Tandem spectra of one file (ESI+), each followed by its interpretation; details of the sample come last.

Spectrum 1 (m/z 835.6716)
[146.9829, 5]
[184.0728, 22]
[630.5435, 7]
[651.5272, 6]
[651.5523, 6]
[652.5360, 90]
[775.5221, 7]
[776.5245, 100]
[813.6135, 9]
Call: Best ion formula, uncertain: C49H92N2O6P+. A better scan would help confirm this. tR 7.2 min.

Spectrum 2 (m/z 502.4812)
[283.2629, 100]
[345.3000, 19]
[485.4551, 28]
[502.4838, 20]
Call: Likely formula C30H60O4 ([M+NH4]+, ion C30H64NO4+). Some main peaks are unassigned, so the spectrum may be mixed. tR 7.5 min.

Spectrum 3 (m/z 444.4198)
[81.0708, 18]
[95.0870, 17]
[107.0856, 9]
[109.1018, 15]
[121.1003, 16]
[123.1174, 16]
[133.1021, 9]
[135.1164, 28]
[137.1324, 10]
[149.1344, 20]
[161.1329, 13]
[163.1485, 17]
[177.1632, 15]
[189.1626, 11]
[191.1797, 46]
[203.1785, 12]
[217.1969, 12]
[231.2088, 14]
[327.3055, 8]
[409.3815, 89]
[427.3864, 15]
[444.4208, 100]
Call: Likely formula C30H50O ([M+NH4]+, ion C30H54NO+). tR 6.7 min.
Annotated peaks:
- 107.0856 C8H11+
- 109.1018 C8H13+
- 121.1003 C9H13+
- 123.1174 C9H15+
- 135.1164 C10H15+
- 137.1324 C10H17+
- 161.1329 C12H17+
- 163.1485 C12H19+
- 177.1632 C13H21+
- 189.1626 C14H21+
- 191.1797 C14H23+
- 203.1785 C15H23+
- 327.3055 C24H39+
- 409.3815 C30H49+
- 444.4208 C30H54NO+ precursor

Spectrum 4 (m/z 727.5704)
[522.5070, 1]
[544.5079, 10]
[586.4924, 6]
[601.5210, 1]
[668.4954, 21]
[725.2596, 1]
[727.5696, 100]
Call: Likely formula C39H81N2O6P ([M+Na]+, ion C39H81N2NaO6P+). A better scan would help confirm this. tR 6.1 min.
Annotated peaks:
- 668.4954 C36H72NNaO6P+
- 727.5696 C39H81N2NaO6P+ precursor

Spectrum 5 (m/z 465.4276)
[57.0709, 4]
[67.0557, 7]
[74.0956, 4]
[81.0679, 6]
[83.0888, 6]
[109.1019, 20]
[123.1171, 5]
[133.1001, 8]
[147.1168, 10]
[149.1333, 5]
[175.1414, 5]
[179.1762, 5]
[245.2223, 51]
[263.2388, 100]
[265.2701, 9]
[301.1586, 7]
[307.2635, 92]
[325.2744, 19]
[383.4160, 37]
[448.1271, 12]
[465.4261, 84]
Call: Fragments with one fitting formula: 147.1168 C11H15+, 123.1171 C9H15+, 109.1019 C8H13+. tR 7.4 min.

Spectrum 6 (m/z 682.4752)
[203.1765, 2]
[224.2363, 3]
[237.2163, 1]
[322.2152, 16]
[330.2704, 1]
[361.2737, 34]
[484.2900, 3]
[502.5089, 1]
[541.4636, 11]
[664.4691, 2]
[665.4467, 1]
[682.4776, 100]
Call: Best ion formula, uncertain: C38H69NO7P+. tR 5.7 min.
Annotated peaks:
- 224.2363 C15H30N+
- 361.2737 C23H37O3+
- 541.4636 C36H61O3+
- 664.4691 C38H67NO6P+
- 682.4776 C38H69NO7P+ precursor

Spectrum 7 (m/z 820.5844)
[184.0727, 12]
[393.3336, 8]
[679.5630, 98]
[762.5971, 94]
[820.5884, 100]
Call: Best ion formula, uncertain: C47H83NO8P+. tR 7.1 min.

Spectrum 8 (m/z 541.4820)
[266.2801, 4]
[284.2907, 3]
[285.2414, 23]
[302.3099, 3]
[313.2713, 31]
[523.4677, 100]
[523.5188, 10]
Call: The ion is C33H65O5+. This ion alone may not settle the call. tR 7.4 min.

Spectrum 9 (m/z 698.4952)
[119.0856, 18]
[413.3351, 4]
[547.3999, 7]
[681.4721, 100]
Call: Best ion formula, uncertain: C42H68NO7+. tR 6.1 min.
Candidates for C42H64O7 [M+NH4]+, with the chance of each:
- CCCCCCCCCCCCCCCCCC(=O)OCC(O)C1OC(c2ccc(C)c(C)c2)OC2COC(c3ccc(C)c(C)c3)OC21 (0.14)
- other (0.86)
Annotated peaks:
- 119.0856 C9H11+
- 547.3999 C33H55O6+
- 681.4721 C42H65O7+

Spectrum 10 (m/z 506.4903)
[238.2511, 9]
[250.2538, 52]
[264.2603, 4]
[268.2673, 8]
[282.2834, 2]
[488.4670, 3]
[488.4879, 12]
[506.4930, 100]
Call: Candidate ion formulas, none certain: C33H64NO2+, score 0.15. tR 6.6 min.

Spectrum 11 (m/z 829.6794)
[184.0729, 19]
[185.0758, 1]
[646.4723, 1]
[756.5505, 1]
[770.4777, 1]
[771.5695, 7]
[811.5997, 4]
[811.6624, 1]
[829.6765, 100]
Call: Best ion formula, uncertain: C47H94N2O7P+. A better scan would help confirm this. tR 6.0 min.
Annotated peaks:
- 184.0729 C5H15NO4P+
- 829.6765 C47H94N2O7P+ precursor

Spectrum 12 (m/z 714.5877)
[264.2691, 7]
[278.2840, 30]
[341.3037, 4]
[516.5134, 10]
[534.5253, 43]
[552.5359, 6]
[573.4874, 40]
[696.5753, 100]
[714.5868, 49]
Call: A weak lead: HexCer 35:1;O2, C41H79NO8, [M+H]+. tR 6.4 min.
Annotated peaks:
- 264.2691 C18H34N+
- 278.2840 C19H36N+
- 516.5134 C35H66NO+
- 534.5253 C35H68NO2+
- 552.5359 C35H70NO3+
- 696.5753 C41H78NO7+
- 714.5868 C41H80NO8+ precursor

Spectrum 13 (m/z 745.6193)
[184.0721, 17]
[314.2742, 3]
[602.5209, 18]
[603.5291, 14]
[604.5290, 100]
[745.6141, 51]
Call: Candidate ion formulas, none certain: C42H86N2O6P+, score 0.30. tR 6.7 min.

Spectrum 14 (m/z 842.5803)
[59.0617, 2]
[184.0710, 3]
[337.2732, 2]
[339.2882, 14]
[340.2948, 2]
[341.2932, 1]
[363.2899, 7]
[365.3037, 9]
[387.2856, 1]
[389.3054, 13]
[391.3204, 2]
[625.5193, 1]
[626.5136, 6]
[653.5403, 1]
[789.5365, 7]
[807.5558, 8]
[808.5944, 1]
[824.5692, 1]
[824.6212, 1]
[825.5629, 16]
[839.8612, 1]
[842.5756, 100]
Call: Best ion formula, uncertain: C50H76N5O6+. This ion alone may not settle the call. tR 5.7 min.
Annotated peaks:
- 184.0710 C7H10N3O3+
- 337.2732 C21H37O3+
- 339.2882 C21H39O3+
- 340.2948 C19H38N3O2+
- 363.2899 C23H39O3+
- 365.3037 C23H41O3+
- 387.2856 C20H39N2O5+
- 389.3054 C25H41O3+
- 391.3204 C25H43O3+
- 653.5403 C45H69N2O+
- 789.5365 C46H71N5O6+•
- 824.5692 C50H74N5O5+
- 842.5756 C50H76N5O6+ precursor

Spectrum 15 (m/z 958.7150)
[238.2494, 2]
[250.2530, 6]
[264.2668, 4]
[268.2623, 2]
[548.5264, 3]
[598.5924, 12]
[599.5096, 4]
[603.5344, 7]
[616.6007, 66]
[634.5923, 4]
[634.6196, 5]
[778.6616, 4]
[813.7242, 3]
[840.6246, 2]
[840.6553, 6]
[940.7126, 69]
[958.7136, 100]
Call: A weak lead: Hex2Cer 41:2;O2, C53H99NO13, [M+H]+. tR 7.4 min.
Annotated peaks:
- 250.2530 C17H32N+
- 264.2668 C18H34N+
- 598.5924 C41H76NO+
- 603.5344 C39H71O4+
- 616.6007 C41H78NO2+
- 840.6553 C48H90NO10+
- 940.7126 C53H98NO12+
- 958.7136 C53H100NO13+ precursor

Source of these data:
Organism: Homo sapiens
Treatment: BSA-oleic acid
Genotype: mock
Strain: HuH-7_Lok
Time: 24 hours
Material: cells
Dose: 200 uM
Method: positive mode QTOF
Medium: delipidated serum DMEM
Title: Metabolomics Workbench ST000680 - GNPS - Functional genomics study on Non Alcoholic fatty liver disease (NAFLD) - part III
